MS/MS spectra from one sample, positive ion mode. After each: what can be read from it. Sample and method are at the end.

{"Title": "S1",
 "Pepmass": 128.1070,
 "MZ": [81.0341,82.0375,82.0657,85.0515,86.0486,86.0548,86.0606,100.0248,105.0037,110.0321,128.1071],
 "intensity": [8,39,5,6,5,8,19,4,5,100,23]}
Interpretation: Ion formula probably C7H14NO+. Some main peaks are unassigned, so the spectrum may be mixed. Retention 4.3 min.

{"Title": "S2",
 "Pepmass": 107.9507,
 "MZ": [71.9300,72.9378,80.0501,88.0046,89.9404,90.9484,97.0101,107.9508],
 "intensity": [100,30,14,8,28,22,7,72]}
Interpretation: Likely inorganic or metal-containing ion. Confidence 0.80. Retention 4.1 min.

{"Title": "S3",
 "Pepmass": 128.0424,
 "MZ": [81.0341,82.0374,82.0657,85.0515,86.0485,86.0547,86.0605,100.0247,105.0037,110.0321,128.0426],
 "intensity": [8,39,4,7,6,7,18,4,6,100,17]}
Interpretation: Ion formula C6H7O3+; adduct and structure open. The selected precursor is its M+1 isotope peak. Retention 4.5 min.

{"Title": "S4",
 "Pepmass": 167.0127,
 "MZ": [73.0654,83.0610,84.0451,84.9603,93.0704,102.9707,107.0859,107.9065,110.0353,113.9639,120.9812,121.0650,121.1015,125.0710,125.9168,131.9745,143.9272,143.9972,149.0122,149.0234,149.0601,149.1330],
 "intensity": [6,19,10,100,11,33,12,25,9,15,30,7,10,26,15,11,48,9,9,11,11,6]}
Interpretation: No formula scored well. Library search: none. Retention 2.4 min.

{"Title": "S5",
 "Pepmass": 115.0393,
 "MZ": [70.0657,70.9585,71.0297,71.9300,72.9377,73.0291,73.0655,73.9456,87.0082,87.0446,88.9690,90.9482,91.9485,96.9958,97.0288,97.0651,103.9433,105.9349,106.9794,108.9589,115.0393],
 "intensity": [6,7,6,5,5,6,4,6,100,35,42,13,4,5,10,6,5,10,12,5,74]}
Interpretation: Ion C5H7O3+, likely [M+H]+ of C5H6O3; structure open. A better scan would help confirm this. Confidence 0.75. Retention 2.4 min.
Assigned peaks: m/z 73.0291 C3H5O2+ | m/z 87.0082 C3H3O3+ | m/z 87.0446 C4H7O2+ | m/z 97.0288 C5H5O2+ | m/z 115.0393 precursor

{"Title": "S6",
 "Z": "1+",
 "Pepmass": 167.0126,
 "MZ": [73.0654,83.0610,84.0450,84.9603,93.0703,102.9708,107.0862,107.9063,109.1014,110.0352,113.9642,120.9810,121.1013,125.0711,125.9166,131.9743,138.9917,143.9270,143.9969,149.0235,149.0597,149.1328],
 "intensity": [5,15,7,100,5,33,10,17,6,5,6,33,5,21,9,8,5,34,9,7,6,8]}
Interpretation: No formula scored well. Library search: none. Retention 4.1 min.

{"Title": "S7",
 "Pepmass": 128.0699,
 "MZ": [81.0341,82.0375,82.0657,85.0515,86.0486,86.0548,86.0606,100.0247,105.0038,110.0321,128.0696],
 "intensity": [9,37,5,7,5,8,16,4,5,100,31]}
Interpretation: Precursor loses C2H2O to 86.0606. Fragments with one fitting formula: 86.0606 C4H8NO+, 81.0341 C5H5O+. No formula scored well. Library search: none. Retention 3.9 min.

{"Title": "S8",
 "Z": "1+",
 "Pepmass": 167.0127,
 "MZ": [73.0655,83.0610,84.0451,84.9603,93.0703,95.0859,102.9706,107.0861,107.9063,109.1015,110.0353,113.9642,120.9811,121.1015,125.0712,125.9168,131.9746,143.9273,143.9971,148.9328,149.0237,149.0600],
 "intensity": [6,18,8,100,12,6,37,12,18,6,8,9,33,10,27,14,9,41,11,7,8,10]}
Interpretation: No formula scored well. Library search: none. Retention 3.3 min.

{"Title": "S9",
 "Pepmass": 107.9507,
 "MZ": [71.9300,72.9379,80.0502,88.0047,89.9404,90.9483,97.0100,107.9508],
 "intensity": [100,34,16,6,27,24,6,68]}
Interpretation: Likely inorganic or metal-containing ion. Confidence 0.80. Retention 4.6 min.

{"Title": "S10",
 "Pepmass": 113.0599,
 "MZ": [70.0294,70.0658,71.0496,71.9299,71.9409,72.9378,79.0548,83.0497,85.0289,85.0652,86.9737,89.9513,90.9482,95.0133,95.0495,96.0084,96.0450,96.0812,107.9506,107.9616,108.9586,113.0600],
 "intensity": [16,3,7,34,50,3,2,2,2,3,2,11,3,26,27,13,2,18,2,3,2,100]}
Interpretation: Ion formula probably C6H9O2+. Retention 2.5 min.

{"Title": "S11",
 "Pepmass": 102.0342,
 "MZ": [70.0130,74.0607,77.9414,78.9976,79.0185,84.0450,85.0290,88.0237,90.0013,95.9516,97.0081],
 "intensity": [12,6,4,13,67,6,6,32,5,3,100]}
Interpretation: No formula scored well. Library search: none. Retention 3.1 min.

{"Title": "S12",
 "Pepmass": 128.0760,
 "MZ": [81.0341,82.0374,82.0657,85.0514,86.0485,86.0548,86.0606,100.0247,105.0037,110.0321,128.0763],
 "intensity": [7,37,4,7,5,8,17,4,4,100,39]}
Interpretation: No formula scored well. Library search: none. Retention 3.8 min.

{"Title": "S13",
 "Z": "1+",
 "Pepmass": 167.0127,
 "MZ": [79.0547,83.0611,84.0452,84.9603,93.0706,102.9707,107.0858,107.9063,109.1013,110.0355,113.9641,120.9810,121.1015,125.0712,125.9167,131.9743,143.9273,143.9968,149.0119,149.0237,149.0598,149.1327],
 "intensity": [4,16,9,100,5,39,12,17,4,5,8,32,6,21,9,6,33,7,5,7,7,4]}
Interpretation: No formula scored well. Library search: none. Retention 4.5 min.

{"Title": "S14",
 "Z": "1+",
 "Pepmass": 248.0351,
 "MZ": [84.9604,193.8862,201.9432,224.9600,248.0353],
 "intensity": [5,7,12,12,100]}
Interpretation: Likely inorganic or metal-containing ion. Confidence 0.80. Retention 4.7 min.

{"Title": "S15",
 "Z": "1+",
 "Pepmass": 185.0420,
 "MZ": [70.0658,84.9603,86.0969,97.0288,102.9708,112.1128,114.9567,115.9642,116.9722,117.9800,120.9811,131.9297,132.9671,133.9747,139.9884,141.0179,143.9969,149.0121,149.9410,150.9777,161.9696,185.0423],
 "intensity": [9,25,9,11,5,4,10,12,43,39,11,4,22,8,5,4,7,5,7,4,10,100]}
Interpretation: Likely inorganic or metal-containing ion. Confidence 0.80. Retention 2.6 min.

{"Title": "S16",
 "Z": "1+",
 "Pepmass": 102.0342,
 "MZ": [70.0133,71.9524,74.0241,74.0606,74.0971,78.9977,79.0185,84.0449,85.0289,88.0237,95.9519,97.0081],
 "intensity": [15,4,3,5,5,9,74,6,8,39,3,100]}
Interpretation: No formula scored well. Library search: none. Retention 4.7 min.

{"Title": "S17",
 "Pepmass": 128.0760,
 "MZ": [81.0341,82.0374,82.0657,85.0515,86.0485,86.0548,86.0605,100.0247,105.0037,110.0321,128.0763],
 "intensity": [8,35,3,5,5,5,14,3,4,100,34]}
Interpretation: No formula scored well. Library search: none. Retention 3.0 min.

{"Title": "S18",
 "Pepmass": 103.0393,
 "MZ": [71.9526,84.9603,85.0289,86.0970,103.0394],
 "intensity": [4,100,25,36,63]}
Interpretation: Precursor loses H2O to 85.0289. Fragments with one fitting formula: 85.0289 C4H5O2+. No formula scored well. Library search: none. Retention 2.8 min.

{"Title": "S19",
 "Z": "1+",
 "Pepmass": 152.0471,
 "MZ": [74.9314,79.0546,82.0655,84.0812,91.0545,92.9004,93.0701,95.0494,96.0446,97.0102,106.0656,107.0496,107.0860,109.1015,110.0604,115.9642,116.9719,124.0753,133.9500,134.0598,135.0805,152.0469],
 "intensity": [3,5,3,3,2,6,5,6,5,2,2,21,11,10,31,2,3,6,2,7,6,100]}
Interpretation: Fragments with one fitting formula: 107.0496 C7H7O+, 96.0446 C5H6NO+, 95.0494 C6H7O+, 91.0545 C7H7+, 84.0812 C5H10N+, 79.0546 C6H7+. No formula scored well. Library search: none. Retention 2.4 min.

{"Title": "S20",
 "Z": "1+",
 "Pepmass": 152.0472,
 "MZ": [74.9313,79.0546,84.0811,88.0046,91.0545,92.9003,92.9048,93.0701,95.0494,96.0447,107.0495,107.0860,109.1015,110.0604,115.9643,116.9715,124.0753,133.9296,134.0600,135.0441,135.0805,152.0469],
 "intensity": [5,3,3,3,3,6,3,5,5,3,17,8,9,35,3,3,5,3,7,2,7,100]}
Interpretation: Fragments with one fitting formula: 107.0495 C7H7O+, 96.0447 C5H6NO+, 95.0494 C6H7O+, 91.0545 C7H7+, 84.0811 C5H10N+, 79.0546 C6H7+. No formula scored well. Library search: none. Retention 4.0 min.

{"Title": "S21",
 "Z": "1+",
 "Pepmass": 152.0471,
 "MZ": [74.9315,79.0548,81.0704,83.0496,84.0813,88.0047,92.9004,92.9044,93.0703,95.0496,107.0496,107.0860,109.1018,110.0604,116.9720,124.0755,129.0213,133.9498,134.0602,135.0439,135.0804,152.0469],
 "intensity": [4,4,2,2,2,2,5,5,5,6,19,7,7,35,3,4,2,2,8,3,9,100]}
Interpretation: Ion formula probably C6H11KNO+. This ion alone may not settle the call. Retention 3.2 min.

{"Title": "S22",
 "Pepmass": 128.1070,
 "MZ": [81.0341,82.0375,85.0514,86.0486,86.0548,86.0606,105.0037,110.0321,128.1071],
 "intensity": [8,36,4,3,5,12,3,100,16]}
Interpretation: Ion formula probably C7H14NO+. Some main peaks are unassigned, so the spectrum may be mixed. Retention 2.5 min.

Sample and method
Instrument: Q Exactive
Study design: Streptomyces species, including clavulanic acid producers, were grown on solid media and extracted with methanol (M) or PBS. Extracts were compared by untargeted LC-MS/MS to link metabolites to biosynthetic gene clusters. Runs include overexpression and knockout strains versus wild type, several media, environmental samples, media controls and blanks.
This injection: run type: blank
Study: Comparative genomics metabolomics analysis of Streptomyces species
